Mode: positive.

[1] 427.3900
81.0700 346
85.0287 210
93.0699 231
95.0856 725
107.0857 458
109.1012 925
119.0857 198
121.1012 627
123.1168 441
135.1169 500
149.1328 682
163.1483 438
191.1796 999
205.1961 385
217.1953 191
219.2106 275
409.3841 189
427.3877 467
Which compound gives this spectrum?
Ranked ion formulas (unconfirmed): C25H51N2O3+ (96% of fragment height). The first would be C25H50N2O3 as [M+H]+. Under C25H51N2O3+: fragment formulas: 219.2106 C16H27+, 217.1953 C16H25+, 205.1961 C15H25+, 191.1796 C14H23+, 163.1483 C12H19+, 149.1328 C11H17+, 135.1169 C10H15+, 123.1168 C9H15+, 119.0857 C9H11+, 109.1012 C8H13+, 107.0857 C8H11+, 95.0856 C7H11+, 93.0699 C7H9+, 85.0287 C4H5O2+, 81.0700 C6H9+. Observed at 451 s.

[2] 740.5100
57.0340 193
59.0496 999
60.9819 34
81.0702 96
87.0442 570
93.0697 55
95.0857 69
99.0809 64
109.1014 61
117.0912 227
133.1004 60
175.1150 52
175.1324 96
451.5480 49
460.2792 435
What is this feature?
Tentative composition C44H70NO8+. Observed at 451 s.
Peaks:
- m/z 175.1324 C9H19O3+
- m/z 117.0912 C6H13O2+
- m/z 109.1014 C8H13+
- m/z 99.0809 C6H11O+
- m/z 95.0857 C7H11+
- m/z 93.0697 C7H9+
- m/z 87.0442 C4H7O2+
- m/z 81.0702 C6H9+
- m/z 59.0496 C3H7O+
- m/z 57.0340 C3H5O+

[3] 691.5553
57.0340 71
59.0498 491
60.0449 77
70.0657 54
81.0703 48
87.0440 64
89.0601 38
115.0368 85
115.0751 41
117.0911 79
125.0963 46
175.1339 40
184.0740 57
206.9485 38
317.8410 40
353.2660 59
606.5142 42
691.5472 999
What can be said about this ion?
Small ions: 125.0963 C8H13O+, 89.0601 C4H9O2+, 87.0440 C4H7O2+, 81.0703 C6H9+, 70.0657 C4H8N+, 60.0449 C2H6NO+, 59.0498 C3H7O+, 57.0340 C3H5O+. Observed at 454 s.

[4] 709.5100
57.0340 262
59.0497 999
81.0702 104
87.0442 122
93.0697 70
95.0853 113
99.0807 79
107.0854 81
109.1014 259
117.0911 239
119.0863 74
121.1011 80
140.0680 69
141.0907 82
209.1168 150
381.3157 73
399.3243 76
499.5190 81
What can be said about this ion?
Small ions: 119.0863 C9H11+, 109.1014 C8H13+, 107.0854 C8H11+, 99.0807 C6H11O+, 95.0853 C7H11+, 93.0697 C7H9+, 87.0442 C4H7O2+, 81.0702 C6H9+, 59.0497 C3H7O+, 57.0340 C3H5O+. Ranked ion formulas (unconfirmed): C38H69N4O8+ (89% of fragment height). Observed at 454 s.

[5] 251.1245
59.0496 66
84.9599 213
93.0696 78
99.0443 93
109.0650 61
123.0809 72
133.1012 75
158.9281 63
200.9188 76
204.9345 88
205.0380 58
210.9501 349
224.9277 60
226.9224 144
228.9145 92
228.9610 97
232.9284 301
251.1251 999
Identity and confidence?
Tentative composition C12H20NaO4+. A better scan would help confirm this. Observed at 484 s.

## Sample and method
Organism or sample type: Homo sapiens
Instrument: Q Exactive
Study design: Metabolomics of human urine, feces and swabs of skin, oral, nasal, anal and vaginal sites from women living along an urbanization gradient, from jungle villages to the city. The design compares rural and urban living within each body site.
Material: feces
Method: C18 positive ESI, Q Exactive
Extract: ethanol-water (9:1)
Clinical group: healthy
Title: Amerindians UrbanizationGradient
Accession: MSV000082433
